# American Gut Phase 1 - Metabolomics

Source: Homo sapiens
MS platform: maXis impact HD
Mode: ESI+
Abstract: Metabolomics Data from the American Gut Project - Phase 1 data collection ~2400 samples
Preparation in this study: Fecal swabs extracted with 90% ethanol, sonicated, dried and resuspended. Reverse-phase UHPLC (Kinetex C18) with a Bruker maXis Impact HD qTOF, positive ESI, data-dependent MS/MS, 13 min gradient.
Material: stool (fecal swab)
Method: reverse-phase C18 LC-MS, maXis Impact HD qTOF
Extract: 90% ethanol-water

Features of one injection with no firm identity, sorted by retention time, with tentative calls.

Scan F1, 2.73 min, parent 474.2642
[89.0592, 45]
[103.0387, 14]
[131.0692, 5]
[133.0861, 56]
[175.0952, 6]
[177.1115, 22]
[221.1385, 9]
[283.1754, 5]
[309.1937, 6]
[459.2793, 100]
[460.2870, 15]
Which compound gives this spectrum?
Fragments with one fitting formula: 133.0861 C6H13O3+, 103.0387 C4H7O3+, 89.0592 C4H9O2+. Possible markers: 133.0861 (polyethylene glycol unit), 89.0592 (polyethylene glycol unit).

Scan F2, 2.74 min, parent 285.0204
[92.0486, 18] C6H6N+
[108.0438, 40] C6H6NO+
[131.0111, 4]
[156.0116, 100] C6H6NO2S+
[157.0207, 5]
[157.9870, 5]
[197.0401, 4]
[251.1659, 4]
[285.0179, 27] precursor
Best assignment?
Likely Sulfachloropyridazine, Nc1ccc(S(=O)(=O)Nc2ccc(Cl)nn2)cc1 (C10H9ClN4O2S, [M+H]+). Class: Benzene and substituted derivatives.
Ranked candidates for C10H9ClN4O2S [M+H]+: Sulfachloropyridazine, Nc1ccc(S(=O)(=O)Nc2ccc(Cl)nn2)cc1: 88%; Sulfaclozine, Nc1ccc(S(=O)(=O)Nc2cncc(Cl)n2)cc1: 4%; other: 8%

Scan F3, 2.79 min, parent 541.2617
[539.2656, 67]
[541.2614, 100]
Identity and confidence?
Tentative composition C22H46KO12+. Another ion of the same compound would help confirm this.

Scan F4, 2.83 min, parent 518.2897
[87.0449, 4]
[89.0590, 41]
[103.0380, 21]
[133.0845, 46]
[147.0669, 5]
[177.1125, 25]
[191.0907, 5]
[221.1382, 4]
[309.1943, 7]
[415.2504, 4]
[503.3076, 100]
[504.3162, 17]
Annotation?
Fragments with one fitting formula: 103.0380 C4H7O3+, 89.0590 C4H9O2+. Possible markers: 89.0590 (polyethylene glycol unit).

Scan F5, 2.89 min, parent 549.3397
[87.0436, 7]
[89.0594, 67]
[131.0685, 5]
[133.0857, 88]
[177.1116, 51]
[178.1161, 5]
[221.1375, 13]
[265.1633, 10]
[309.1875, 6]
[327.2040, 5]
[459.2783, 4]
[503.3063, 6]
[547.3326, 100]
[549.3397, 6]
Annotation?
Fragments with one fitting formula: 89.0594 C4H9O2+, 87.0436 C4H7O2+. Possible markers: 89.0594 (polyethylene glycol unit).

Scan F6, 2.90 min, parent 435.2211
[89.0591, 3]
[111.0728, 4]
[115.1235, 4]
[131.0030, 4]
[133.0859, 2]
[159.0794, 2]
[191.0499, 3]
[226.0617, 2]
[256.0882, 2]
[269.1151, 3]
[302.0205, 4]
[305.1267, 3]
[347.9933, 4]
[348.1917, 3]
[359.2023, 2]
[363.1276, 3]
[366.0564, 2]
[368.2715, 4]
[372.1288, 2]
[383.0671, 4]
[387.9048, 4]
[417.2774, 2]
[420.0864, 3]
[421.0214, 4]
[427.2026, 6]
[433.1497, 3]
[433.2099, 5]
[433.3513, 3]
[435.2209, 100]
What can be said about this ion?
Tentative composition C18H36NaO10+. Another ion of the same compound would help confirm this.

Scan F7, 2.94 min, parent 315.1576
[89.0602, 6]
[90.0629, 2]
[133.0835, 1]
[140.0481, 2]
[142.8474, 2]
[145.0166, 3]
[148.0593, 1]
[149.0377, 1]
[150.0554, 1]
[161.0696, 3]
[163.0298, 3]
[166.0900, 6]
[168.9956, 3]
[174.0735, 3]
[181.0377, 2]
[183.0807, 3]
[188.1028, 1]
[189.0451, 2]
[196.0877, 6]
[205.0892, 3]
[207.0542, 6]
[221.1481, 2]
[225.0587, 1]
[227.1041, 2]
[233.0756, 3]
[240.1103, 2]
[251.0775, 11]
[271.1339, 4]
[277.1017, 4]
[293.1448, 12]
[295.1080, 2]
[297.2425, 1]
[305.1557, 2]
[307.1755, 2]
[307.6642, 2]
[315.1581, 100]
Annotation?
Tentative composition C19H23O4+. This scan alone may not settle the call.

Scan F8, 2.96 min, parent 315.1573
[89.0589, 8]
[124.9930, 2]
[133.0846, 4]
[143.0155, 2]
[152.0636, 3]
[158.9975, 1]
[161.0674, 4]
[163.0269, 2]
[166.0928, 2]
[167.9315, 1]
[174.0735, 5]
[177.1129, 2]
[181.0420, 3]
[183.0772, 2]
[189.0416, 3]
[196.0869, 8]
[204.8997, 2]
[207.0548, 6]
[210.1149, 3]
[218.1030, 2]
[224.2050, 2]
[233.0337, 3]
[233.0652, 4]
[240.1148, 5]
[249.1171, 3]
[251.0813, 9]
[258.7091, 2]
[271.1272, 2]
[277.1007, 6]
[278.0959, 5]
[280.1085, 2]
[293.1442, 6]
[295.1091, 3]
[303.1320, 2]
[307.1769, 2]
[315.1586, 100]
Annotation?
Tentative composition C19H23O4+. This scan alone may not settle the call.

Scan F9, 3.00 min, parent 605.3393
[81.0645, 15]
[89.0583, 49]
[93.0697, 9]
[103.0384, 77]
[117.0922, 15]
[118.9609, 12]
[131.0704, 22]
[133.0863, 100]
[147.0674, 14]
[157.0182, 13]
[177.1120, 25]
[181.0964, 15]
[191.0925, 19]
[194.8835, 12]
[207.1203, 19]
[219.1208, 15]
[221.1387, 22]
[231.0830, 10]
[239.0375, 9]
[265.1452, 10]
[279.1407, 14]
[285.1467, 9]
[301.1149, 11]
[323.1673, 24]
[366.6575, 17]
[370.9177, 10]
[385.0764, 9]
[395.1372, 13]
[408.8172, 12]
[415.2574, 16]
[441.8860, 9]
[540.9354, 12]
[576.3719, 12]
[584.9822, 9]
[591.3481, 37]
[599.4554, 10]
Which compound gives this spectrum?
Tentative composition C26H53O15+. This scan alone may not settle the call.

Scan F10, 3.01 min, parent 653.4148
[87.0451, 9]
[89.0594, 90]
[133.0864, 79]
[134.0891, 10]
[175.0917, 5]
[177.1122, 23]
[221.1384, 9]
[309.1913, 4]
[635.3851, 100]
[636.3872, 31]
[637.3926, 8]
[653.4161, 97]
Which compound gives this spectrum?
Fragments with one fitting formula: 133.0864 C6H13O3+, 89.0594 C4H9O2+. Possible markers: 133.0864 (polyethylene glycol unit), 89.0594 (polyethylene glycol unit).

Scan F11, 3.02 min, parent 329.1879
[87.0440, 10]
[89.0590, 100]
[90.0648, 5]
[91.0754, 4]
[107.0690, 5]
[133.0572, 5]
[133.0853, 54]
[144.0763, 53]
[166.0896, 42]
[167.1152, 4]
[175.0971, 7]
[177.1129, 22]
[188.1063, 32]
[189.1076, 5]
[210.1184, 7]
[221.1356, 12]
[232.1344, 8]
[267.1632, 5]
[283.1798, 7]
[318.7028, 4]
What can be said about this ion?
Fragments with one fitting formula: 89.0590 C4H9O2+, 87.0440 C4H7O2+. Possible markers: 89.0590 (polyethylene glycol unit).

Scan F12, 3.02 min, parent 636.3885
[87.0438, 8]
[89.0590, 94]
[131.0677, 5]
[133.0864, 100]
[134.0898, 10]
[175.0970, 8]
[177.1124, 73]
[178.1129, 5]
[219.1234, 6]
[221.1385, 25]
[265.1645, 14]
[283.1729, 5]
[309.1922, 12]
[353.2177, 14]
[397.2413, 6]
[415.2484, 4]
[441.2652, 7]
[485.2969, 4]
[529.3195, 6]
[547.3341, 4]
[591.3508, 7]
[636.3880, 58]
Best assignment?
Fragments with one fitting formula: 133.0864 C6H13O3+, 89.0590 C4H9O2+, 87.0438 C4H7O2+. Possible markers: 133.0864 (polyethylene glycol unit), 89.0590 (polyethylene glycol unit).

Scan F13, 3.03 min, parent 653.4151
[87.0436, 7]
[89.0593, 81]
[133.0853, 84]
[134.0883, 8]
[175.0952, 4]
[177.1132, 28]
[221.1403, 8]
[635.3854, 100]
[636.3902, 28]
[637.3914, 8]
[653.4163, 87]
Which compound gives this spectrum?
Fragments with one fitting formula: 89.0593 C4H9O2+, 87.0436 C4H7O2+. Possible markers: 89.0593 (polyethylene glycol unit).

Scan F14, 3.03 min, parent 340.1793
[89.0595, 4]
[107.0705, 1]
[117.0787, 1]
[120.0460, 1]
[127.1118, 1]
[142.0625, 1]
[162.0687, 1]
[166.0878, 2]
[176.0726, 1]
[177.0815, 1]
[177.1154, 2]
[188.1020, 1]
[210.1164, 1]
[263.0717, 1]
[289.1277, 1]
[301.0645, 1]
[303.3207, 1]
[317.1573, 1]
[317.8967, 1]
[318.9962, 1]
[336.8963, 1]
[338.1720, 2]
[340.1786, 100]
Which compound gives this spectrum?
Fragments with one fitting formula: 127.1118 C8H15O+, 107.0705 C4H11O3+, 89.0595 C4H9O2+. Possible markers: 89.0595 (polyethylene glycol unit).

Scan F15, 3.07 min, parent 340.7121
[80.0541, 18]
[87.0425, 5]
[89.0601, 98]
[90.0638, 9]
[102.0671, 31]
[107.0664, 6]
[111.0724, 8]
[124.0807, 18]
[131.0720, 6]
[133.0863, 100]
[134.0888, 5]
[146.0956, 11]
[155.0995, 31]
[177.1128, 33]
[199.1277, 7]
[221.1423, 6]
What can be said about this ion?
Fragments with one fitting formula: 133.0863 C6H13O3+, 89.0601 C4H9O2+. Possible markers: 133.0863 (polyethylene glycol unit), 89.0601 (polyethylene glycol unit).
